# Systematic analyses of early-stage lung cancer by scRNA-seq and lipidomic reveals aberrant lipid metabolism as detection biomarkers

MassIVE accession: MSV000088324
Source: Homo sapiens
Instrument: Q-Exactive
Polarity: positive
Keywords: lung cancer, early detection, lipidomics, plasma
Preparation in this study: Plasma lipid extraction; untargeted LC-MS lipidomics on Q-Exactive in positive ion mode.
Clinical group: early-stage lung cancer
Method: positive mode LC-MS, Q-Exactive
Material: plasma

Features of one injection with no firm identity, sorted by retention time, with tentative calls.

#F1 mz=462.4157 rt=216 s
top: [462.415 [C26H56NO5+ precursor]]
high: [356.353 [C22H46NO2+]]
mid: [59.061, 70.066 [C4H8N+], 88.113 [C5H14N+], 146.118 [C7H16NO2+], 357.356, 400.378 [C24H50NO3+ (loss of C2H6O2)]]
low: [57.071, 86.097 [C5H12N+], 91.933, 102.128 [C6H16N+], 132.102 [C6H14NO2+], 176.128, 268.300 [C18H38N+], 294.314]
Identity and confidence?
Best ion formula, uncertain: C26H56NO5+. Estimated probability 0.57.
Possible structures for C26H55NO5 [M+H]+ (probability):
  CCCCCCCCCCCCCCCCN(CCOCCO)CCOCCOCCO (in silico) (0.22)
  not listed (0.78)

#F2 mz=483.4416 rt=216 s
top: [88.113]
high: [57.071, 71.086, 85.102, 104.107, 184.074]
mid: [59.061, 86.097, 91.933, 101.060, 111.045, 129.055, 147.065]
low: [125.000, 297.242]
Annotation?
Low-mass fragments fit 104.107 C5H14NO+, 88.113 C5H14N+, 86.097 C5H12N+, 85.102 C6H13+, 71.086 C5H11+, 59.061 C2H7N2+, 57.071 C4H9+. Often a marker: 104.107 (choline); isomers are possible. No formula scored well. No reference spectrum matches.

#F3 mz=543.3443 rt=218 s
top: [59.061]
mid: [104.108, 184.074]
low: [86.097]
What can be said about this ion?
Low-mass fragments fit 104.108 C5H14NO+, 59.061 C2H7N2+. No formula scored well. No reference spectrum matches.

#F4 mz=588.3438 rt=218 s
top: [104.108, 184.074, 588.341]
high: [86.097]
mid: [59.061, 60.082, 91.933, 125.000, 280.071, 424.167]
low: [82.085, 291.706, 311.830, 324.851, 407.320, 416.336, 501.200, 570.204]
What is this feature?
Low-mass fragments fit 104.108 C5H14NO+, 86.097 C5H12N+, 60.082 C3H10N+, 59.061 C2H7N2+. Often a marker: 104.108 (choline); isomers are possible. No formula scored well. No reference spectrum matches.

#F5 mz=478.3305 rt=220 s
top: [86.097 [C5H12N+], 478.330 [C24H49NO6P+ precursor]]
high: [88.113 [C5H14N+], 163.016 [C5H8O4P+]]
mid: [57.071 [C4H9+], 59.061, 71.074, 91.932, 102.128 [C6H16N+], 125.000 [C2H6O4P+], 184.074 [C5H15NO4P+], 337.274 [C21H37O3+], 419.258 [C21H40O6P+ (loss of C3H9N)]]
low: [69.071, 71.086 [C5H11+], 81.071 [C6H9+], 95.086 [C7H11+], 181.026 [C5H10O5P+], 322.695]
Annotation?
Probably LPC 16:0, C24H50NO7P, as [M+H-H2O]+. Estimated probability 0.76.

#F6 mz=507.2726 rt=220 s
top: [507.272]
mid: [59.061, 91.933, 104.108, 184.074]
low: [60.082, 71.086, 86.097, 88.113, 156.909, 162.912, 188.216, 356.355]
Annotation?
Low-mass fragments fit 104.108 C5H14NO+, 88.113 C5H14N+, 86.097 C5H12N+, 71.086 C5H11+, 60.082 C3H10N+, 59.061 C2H7N2+. Often a marker: 104.108 (choline); isomers are possible. No formula scored well. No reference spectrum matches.

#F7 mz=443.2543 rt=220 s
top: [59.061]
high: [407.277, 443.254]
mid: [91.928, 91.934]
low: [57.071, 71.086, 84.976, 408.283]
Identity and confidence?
Best ion formula, uncertain: C23H40O6P+. May be an in-source fragment. Much of the strong signal is not assigned to this ion.

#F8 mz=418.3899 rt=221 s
top: [418.389 [C24H52NO4+ precursor]]
high: [312.326 [C20H42NO+], 356.352 [C22H46NO2+ (loss of C2H6O2)]]
mid: [59.061, 70.066 [C4H8N+], 88.076 [C4H10NO+], 102.092 [C5H12NO+], 132.102 [C6H14NO2+], 146.118 [C7H16NO2+]]
low: [57.071 [C4H9+], 71.086 [C5H11+], 72.081 [C4H10N+], 84.082, 85.102 [C6H13+], 86.097 [C5H12N+], 268.301 [C18H38N+], 313.329, 357.356, 400.379 [C24H50NO3+ (loss of H2O)]]
What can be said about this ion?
Likely CCCCCCCCCCCCCCCCN(CCOCCO)CCOCCO or a close isomer (C24H51NO4, [M+H]+). Likely class: Organonitrogen compounds. Estimated probability 0.75.
Possible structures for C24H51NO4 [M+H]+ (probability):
  CCCCCCCCCCCCCCCCN(CCOCCO)CCOCCO (0.75)
  not listed (0.25)

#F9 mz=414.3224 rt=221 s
top: [119.086 [C9H11+], 121.065 [C8H9O+], 271.154 [C14H23O5+]]
high: [71.086 [C5H11+], 85.102 [C6H13+], 89.060, 165.091 [C10H13O2+], 397.295 [C23H41O5+ (loss of NH3)]]
mid: [57.071 [C4H9+], 59.061, 93.070 [C7H9+], 133.086, 147.081 [C10H11O+], 209.118 [C12H17O3+], 272.158, 398.298]
low: [91.055, 102.128, 122.069, 135.081 [C9H11O+], 177.112, 291.232]
Identity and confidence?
Tentatively nonoxynol 4, CCCCCCCCCc1ccc(OCCOCCOCCOCCO)cc1 or a related isomer (C23H40O5, [M+NH4]+). Estimated probability 0.51.
Possible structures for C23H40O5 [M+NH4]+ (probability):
  CCCCCCC(C)(C)c1ccc(OCCOCCOCCOCCO)cc1 (0.30)
  nonoxynol 4, CCCCCCCCCc1ccc(OCCOCCOCCOCCO)cc1 (0.19)
  not listed (0.51)

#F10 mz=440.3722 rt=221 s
top: [440.371 [C24H51NNaO4+ precursor]]
mid: [88.113 [C5H14N+]]
low: [57.071 [C4H9+], 57.085, 59.061, 71.086 [C5H11+], 81.070 [C6H9+], 85.102 [C6H13+], 87.045 [C4H7O2+], 91.928, 91.933, 93.071 [C7H9+], 99.883, 101.060 [C5H9O2+], 111.045 [C6H7O2+], 113.094, 129.055 [C6H9O3+], 219.141, 243.211]
Which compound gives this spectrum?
Likely CCCCCCCCCCCCCCCCN(CCOCCO)CCOCCO or a close isomer (C24H51NO4, [M+Na]+). Likely class: Organonitrogen compounds. Another ion of the same compound would help confirm this. Estimated probability 0.70.

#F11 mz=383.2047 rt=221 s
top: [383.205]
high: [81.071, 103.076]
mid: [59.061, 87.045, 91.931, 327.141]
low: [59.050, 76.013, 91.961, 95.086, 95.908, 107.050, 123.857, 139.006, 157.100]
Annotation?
Low-mass fragments fit 95.086 C7H11+, 87.045 C4H7O2+, 81.071 C6H9+, 59.061 C2H7N2+, 59.050 C3H7O+. No formula scored well. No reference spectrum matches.

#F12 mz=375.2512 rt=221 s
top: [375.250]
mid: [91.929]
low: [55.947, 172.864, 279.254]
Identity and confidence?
The ion is C21H36NaO4+. Another ion of the same compound would help confirm this.

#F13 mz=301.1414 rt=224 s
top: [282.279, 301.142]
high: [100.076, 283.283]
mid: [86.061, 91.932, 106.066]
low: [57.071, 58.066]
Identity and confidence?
Low-mass fragments fit 106.066 C7H8N+, 86.061 C4H8NO+. No formula scored well. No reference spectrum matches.

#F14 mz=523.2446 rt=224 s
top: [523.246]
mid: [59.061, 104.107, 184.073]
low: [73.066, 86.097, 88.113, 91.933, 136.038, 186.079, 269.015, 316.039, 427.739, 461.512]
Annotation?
Low-mass fragments fit 104.107 C5H14NO+, 88.113 C5H14N+, 86.097 C5H12N+, 59.061 C2H7N2+. Often a marker: 104.107 (choline); isomers are possible. No formula scored well. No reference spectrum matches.

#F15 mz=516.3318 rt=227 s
top: [133.101 [C10H13+]]
high: [149.096 [C10H13O+], 189.112 [C9H17O4+]]
mid: [57.071 [C4H9+], 71.086 [C5H11+], 81.071 [C6H9+], 85.029 [C4H5O2+], 85.065 [C5H9O+], 85.102 [C6H13+], 89.060, 91.055 [C7H7+], 91.933, 111.081 [C7H11O+], 121.065 [C8H9O+], 127.075 [C7H11O2+], 134.105, 153.091 [C9H13O2+], 171.102 [C9H15O3+], 337.202 [C19H29O5+], 359.207, 485.290 [C29H41O6+ (loss of CH5N)], 499.365]
low: [69.071 [C5H9+], 102.128, 111.045 [C6H7O2+], 125.097, 516.334 [C30H46NO6+ precursor]]
Identity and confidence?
Best ion formula, uncertain: C30H46NO6+. Estimated probability 0.52.
Possible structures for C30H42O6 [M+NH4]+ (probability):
  CCCCc1ccc(C2OC(CCC)C3OC(c4ccc(CCC)cc4)OC(C(O)CO)C3O2)cc1 (in silico) (0.07)
  CCCCc1ccc(C2OC(C(O)CO)C3OC(c4ccc(CCC)cc4)OC(CCC)C3O2)cc1 (in silico) (0.04)
  not listed (0.89)

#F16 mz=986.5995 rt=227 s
top: [133.101 [C10H13+]]
high: [149.096 [C10H13O+], 485.290 [C29H41O6+]]
mid: [85.065 [C5H9O+], 91.055 [C7H7+ benzyl/tropylium], 111.081 [C7H11O+], 127.076 [C7H11O2+], 153.091 [C9H13O2+], 171.102 [C9H15O3+], 189.113 [C9H17O4+], 337.201 [C19H29O5+], 486.294]
low: [69.034 [C4H5O+], 69.071, 81.071, 85.029, 105.070, 109.065, 134.105, 147.081]
Best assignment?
[2M+NH4]+ of C29H40O6, probably CCCc1ccc(C2OC(C(O)CO)C3OC(c4ccc(CCC)cc4)OC(CCC)C3O2)cc1. Another ion of the same compound would help confirm this. Estimated probability 0.75.
